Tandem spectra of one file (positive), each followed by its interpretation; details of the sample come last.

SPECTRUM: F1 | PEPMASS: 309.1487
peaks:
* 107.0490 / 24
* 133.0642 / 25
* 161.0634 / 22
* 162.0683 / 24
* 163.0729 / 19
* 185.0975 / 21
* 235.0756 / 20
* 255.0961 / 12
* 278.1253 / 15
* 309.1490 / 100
Peaks explained: 235.0756 C16H11O2+, 133.0642 C9H9O+, 107.0490 C7H7O+. Best ion formula, uncertain: C20H21O3+. Eluted at 277 s.

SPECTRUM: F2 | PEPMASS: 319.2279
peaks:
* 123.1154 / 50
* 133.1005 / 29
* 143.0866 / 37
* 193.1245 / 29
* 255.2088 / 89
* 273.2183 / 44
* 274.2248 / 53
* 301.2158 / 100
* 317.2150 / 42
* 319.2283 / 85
Ion formula C20H31O3+; adduct and structure open. A better scan would help confirm this. Eluted at 278 s.

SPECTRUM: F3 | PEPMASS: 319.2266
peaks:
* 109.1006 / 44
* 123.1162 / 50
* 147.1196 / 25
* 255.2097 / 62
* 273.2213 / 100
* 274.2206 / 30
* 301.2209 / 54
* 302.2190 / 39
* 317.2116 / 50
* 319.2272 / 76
Precursor loses CH2O2 to 273.2213. Ion formula C20H31O3+; adduct and structure open. A better scan would help confirm this. Eluted at 278 s.

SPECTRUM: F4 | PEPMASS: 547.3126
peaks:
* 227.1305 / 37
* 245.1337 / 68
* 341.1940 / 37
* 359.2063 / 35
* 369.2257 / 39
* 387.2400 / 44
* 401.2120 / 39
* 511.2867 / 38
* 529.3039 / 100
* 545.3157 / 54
Precursor loses H2O to 529.3039. No confident formula. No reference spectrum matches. Eluted at 278 s.

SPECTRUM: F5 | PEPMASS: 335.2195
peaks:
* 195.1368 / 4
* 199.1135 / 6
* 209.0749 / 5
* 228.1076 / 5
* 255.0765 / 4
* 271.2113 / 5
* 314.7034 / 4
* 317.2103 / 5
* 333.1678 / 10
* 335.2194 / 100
Precursor loses H2O to 317.2103. Best ion formula, uncertain: C18H32NaO4+. A better scan would help confirm this. Eluted at 280 s.

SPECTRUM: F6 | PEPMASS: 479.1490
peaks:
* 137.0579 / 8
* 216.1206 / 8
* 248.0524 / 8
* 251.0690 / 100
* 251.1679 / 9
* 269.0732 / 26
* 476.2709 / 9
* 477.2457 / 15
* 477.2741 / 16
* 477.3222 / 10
Best ion formula, uncertain: C28H24NaO6+. A better scan would help confirm this. Eluted at 280 s.

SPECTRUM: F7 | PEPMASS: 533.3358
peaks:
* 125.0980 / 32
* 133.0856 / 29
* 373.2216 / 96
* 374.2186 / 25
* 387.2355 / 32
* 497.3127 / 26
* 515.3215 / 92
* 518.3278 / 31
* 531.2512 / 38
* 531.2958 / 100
No confident formula. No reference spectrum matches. Eluted at 281 s.

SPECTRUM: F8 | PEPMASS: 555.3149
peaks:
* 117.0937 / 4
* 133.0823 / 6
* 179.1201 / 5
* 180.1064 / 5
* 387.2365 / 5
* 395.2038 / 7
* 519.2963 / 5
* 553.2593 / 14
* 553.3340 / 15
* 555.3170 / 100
Best ion formula, uncertain: C27H48NaO10+. This ion alone may not settle the call. Eluted at 281 s.

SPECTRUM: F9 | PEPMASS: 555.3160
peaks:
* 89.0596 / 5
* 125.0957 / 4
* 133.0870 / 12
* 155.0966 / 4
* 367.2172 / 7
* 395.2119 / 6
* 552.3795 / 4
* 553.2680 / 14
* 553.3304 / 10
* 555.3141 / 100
Best ion formula, uncertain: C27H48NaO10+. This ion alone may not settle the call. Eluted at 282 s.

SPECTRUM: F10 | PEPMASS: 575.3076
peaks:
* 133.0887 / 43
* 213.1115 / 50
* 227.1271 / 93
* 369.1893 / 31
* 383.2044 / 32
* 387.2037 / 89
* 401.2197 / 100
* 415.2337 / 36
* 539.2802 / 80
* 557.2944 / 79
Best ion formula, uncertain: C28H47O12+. A better scan would help confirm this. Eluted at 282 s.

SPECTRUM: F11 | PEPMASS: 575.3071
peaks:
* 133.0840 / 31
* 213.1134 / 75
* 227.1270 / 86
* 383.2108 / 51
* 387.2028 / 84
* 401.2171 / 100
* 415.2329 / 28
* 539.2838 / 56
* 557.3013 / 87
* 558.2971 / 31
Best ion formula, uncertain: C28H47O12+. A better scan would help confirm this. Eluted at 283 s.

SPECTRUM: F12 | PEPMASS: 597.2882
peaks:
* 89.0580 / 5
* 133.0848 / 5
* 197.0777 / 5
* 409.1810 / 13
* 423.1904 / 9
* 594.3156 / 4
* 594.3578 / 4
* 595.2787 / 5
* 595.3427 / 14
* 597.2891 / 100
Best ion formula, uncertain: C28H46NaO12+. A better scan would help confirm this. Eluted at 283 s.

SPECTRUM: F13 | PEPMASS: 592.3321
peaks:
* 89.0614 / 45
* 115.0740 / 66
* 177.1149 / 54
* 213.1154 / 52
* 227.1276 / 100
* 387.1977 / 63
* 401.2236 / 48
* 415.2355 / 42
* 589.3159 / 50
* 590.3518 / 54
Best ion formula, uncertain: C28H50NO12+. A better scan would help confirm this. Eluted at 283 s.

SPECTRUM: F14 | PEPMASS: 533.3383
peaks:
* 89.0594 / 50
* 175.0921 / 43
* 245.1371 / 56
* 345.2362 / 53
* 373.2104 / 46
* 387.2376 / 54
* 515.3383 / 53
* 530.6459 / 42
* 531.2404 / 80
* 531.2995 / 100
Fragments with one fitting formula: 89.0594 C4H9O2+. No confident formula. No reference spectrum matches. Eluted at 284 s.

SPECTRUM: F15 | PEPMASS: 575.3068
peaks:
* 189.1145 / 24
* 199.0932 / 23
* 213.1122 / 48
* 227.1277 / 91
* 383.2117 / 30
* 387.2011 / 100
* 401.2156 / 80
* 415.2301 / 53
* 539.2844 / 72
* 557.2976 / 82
Precursor loses H2O to 557.2976, 2 H2O to 539.2844. Best ion formula, uncertain: C28H47O12+. A better scan would help confirm this. Eluted at 284 s.

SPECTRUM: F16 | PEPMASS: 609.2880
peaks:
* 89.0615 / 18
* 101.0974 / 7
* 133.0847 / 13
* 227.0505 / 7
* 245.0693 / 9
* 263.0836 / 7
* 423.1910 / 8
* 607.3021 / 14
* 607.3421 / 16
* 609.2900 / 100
No confident formula. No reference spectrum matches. Eluted at 284 s.

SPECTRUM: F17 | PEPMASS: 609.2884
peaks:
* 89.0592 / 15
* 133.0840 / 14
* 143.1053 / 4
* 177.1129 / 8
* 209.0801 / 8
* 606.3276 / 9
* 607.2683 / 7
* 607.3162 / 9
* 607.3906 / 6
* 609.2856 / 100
Fragments with one fitting formula: 89.0592 C4H9O2+. No confident formula. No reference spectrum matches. Eluted at 285 s.

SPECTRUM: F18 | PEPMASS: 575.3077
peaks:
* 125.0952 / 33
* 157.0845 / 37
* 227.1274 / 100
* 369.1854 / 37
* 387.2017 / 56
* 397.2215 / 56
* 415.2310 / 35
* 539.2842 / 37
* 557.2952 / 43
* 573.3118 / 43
Best ion formula, uncertain: C28H47O12+. A better scan would help confirm this. Eluted at 285 s.

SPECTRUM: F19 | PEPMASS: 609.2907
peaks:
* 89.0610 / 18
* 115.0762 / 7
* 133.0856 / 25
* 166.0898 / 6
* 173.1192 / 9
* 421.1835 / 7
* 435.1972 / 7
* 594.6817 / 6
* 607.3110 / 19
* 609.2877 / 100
Fragments with one fitting formula: 115.0762 C6H11O2+. No confident formula. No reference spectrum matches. Eluted at 286 s.

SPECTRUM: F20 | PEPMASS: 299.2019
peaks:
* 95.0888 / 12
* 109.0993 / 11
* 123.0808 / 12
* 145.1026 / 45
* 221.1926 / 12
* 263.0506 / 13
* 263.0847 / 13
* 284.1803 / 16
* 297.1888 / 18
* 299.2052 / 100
Fragments with one fitting formula: 123.0808 C8H11O+. No confident formula. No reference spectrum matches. Eluted at 286 s.

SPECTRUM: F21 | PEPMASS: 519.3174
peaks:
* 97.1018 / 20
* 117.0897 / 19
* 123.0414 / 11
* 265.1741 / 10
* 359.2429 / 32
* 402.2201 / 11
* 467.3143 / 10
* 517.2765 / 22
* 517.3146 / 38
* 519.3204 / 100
Fragments with one fitting formula: 97.1018 C7H13+. No confident formula. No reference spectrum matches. Eluted at 287 s.

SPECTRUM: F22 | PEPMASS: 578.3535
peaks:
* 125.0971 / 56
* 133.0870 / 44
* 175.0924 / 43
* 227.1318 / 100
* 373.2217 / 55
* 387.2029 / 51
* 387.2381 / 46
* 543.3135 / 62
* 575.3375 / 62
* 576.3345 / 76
Ion formula C28H52NO11+; adduct and structure open. A better scan would help confirm this. Eluted at 288 s.

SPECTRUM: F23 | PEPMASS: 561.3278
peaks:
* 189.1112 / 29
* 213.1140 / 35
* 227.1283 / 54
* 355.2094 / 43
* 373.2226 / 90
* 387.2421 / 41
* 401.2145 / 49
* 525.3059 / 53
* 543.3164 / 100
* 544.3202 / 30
Precursor loses H2O to 543.3164, 2 H2O to 525.3059. Best ion formula, uncertain: C28H49O11+. Eluted at 289 s.

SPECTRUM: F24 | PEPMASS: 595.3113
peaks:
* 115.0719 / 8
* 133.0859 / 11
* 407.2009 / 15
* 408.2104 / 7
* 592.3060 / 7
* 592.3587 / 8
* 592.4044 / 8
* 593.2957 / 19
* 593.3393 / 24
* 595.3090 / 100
No confident formula. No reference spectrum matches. Eluted at 290 s.

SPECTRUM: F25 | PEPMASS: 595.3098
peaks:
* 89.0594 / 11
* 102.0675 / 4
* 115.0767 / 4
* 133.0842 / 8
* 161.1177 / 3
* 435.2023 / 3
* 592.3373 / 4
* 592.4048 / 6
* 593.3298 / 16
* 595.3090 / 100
Best ion formula, uncertain: C29H48NaO11+. This ion alone may not settle the call. Eluted at 290 s.

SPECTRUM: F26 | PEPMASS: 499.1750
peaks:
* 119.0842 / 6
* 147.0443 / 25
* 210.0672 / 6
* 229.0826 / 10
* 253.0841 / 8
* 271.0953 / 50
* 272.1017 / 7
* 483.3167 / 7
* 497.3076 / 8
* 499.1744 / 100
Best ion formula, uncertain: C30H27O7+. Eluted at 290 s.

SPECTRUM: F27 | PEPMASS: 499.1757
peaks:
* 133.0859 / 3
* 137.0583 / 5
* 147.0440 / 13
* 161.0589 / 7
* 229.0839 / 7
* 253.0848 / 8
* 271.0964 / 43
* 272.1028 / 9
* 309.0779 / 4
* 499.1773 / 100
Best ion formula, uncertain: C30H27O7+. A better scan would help confirm this. Eluted at 291 s.

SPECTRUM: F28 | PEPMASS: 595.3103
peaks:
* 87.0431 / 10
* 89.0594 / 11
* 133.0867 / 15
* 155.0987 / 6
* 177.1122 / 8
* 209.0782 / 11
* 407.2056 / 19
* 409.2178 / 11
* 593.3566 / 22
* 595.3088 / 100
Best ion formula, uncertain: C29H48NaO11+. This ion alone may not settle the call. Eluted at 291 s.

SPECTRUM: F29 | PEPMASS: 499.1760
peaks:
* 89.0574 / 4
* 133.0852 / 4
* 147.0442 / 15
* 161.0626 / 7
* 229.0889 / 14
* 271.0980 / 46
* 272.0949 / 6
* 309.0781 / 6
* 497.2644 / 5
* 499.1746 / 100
Best ion formula, uncertain: C30H27O7+. A better scan would help confirm this. Eluted at 292 s.

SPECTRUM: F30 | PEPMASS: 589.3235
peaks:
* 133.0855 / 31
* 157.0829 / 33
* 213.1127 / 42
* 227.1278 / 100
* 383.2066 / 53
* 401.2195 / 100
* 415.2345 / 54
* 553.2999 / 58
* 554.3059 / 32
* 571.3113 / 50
Main product ions: 571.3113 C29H47O11+, 553.2999 C29H45O10+, 415.2345 C21H35O8+, 383.2066 C20H31O7+, 227.1278 C12H19O4+, 213.1127 C11H17O4+. Ion formula C29H49O12+; adduct and structure open. Eluted at 292 s.

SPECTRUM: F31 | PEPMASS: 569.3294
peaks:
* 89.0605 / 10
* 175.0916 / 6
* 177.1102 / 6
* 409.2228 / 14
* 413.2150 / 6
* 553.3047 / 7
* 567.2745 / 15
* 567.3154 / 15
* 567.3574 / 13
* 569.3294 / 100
Best ion formula, uncertain: C30H49O10+. A better scan would help confirm this. Eluted at 292 s.

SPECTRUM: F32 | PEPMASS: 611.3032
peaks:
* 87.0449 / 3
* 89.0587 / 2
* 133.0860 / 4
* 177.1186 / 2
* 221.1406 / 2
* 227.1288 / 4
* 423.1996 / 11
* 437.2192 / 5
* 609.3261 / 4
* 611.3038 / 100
Best ion formula, uncertain: C29H48NaO12+. Eluted at 293 s.

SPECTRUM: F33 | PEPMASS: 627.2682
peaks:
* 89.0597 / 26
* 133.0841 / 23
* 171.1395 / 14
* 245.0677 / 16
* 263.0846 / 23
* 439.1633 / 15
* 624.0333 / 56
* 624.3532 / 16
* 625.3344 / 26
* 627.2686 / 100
Best ion formula, uncertain: C36H39N2O8+. This ion alone may not settle the call. Eluted at 293 s.

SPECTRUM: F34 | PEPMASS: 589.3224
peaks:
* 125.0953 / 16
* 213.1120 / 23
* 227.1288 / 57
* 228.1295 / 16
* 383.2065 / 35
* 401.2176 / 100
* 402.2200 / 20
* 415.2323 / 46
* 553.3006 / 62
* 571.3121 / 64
Precursor loses H2O to 571.3121, 2 H2O to 553.3006. Peaks explained: 571.3121 C29H47O11+, 553.3006 C29H45O10+, 415.2323 C21H35O8+, 401.2176 C20H33O8+, 383.2065 C20H31O7+, 227.1288 C12H19O4+. Best ion formula, uncertain: C29H49O12+. Eluted at 294 s.
